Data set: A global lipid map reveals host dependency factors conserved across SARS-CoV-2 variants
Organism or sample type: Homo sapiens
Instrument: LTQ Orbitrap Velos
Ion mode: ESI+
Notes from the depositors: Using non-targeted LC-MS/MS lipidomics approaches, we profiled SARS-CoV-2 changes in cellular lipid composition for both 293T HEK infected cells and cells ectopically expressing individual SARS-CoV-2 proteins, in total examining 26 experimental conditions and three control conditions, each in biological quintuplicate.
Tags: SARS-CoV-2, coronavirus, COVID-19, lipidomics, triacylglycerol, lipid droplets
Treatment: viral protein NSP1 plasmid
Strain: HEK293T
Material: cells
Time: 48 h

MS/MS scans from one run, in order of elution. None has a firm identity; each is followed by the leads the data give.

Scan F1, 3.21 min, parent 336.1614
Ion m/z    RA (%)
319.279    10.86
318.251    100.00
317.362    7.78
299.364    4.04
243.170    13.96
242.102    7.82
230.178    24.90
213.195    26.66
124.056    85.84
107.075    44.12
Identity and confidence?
Ion formula C21H22NO3+; adduct and structure open. A better scan would help confirm this. Much of the strong signal is not assigned to this ion.

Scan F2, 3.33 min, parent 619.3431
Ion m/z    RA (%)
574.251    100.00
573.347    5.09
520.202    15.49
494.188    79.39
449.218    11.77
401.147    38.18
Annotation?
Best ion formula, uncertain: C37H43N6O3+. A better scan would help confirm this. Much of the strong signal is not assigned to this ion.

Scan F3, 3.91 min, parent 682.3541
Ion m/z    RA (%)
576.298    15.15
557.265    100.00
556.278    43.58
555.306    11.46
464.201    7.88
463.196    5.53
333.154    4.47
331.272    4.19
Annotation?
Best ion formula, uncertain: C39H46N5O6+. What was isolated is the M+2 isotope of that ion.

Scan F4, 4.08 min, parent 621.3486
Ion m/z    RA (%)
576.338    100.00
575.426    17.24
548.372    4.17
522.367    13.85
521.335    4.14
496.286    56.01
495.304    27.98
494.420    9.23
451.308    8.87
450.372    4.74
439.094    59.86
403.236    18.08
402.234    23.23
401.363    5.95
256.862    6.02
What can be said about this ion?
Best ion formula, uncertain: C37H43N6O3+. What was isolated is the M+2 isotope of that ion.

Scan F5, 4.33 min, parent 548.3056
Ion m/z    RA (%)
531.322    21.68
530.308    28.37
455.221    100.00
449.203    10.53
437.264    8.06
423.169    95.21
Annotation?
Ion formula C34H38N5O2+; adduct and structure open. A better scan would help confirm this.

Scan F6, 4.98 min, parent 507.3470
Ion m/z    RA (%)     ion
449.294    27.25      C27H37N4O2+ (loss of C2H6N2)
367.213    9.42
350.190    7.01
324.209    100.00     C20H26N3O+ (loss of C9H17N3O)
199.125    9.86       C13H15N2+
106.066    20.85      C7H8N+
100.113    10.60      C6H14N+
Best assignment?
Best ion formula, uncertain: C29H43N6O2+. Class: Benzene and substituted derivatives.

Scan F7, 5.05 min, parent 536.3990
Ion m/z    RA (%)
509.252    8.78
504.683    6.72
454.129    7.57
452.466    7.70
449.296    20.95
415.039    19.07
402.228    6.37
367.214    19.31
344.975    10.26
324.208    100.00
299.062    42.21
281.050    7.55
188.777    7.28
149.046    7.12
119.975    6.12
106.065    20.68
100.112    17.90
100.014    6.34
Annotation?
Fragments with one fitting formula: 149.046 C5H9O5+, 106.065 C7H8N+, 100.112 C6H14N+. No confident formula. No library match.

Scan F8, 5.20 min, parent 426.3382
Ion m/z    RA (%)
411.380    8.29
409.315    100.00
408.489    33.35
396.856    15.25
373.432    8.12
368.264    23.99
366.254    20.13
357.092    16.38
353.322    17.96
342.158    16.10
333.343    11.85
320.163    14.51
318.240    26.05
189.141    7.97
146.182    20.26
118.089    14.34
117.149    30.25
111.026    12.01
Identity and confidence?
Best ion formula, uncertain: C28H44NO2+. Much of the strong signal is not assigned to this ion.

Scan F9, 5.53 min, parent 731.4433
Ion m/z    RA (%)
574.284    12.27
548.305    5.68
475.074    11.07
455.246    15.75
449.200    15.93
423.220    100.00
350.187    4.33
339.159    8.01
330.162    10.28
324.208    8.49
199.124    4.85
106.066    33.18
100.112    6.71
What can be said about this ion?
Fragments with one fitting formula: 106.066 C7H8N+, 100.112 C6H14N+. No confident formula. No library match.

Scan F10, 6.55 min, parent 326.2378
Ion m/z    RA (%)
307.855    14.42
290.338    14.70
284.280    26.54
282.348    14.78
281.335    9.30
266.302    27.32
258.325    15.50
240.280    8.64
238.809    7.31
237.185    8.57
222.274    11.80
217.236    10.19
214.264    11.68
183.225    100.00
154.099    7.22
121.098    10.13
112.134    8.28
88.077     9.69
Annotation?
Fragments with one fitting formula: 121.098 C4H13N2O2+. No confident formula. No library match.

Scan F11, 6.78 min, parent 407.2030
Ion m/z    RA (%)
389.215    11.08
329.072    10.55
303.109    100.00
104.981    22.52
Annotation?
Ion formula C29H27O2+; adduct and structure open. A better scan would help confirm this. Much of the strong signal is not assigned to this ion.

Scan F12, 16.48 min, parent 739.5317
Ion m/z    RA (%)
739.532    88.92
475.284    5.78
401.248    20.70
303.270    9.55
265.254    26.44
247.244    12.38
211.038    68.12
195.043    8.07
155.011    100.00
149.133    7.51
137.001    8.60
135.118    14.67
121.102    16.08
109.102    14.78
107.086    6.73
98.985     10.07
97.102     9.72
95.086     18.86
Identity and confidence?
Ranked ion formulas (unconfirmed): C42H76O8P+ 0.65. The first would be C42H75O8P as [M+H]+. If C42H76O8P+: peaks explained: 475.284 C24H44O7P+, 401.248 C21H38O5P+, 303.270 C21H35O+, 265.254 C18H33O+, 247.244 C18H31+, 211.038 C6H12O6P+, 195.043 C6H12O5P+, 155.011 C3H8O5P+, 149.133 C11H17+, 137.001 C3H6O4P+, 135.118 C10H15+, 121.102 C9H13+, 109.102 C8H13+, 107.086 C8H11+, 98.985 H4O4P+, 97.102 C7H13+, 95.086 C7H11+. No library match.

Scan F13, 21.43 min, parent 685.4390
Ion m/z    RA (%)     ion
668.523    5.16
587.617    9.86
399.384    98.52
341.380    100.00     C23H49O+
What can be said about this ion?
[M+Na]+ of C42H63O4P, probably Tris(2,4-di-tert-butylphenyl)phosphate, CC(C)(C)c1ccc(OP(=O)(Oc2ccc(C(C)(C)C)cc2C(C)(C)C)Oc2ccc(C(C)(C)C)cc2C(C)(C)C)c(C(C)(C)C)c1. Class: Organic phosphoric acids and derivatives. This ion alone may not settle the call.

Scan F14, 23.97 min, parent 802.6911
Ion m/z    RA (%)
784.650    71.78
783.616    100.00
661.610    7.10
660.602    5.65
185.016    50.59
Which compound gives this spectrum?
Best ion formula, uncertain: C46H94N2O6P+. What was isolated is the M+1 isotope of that ion.
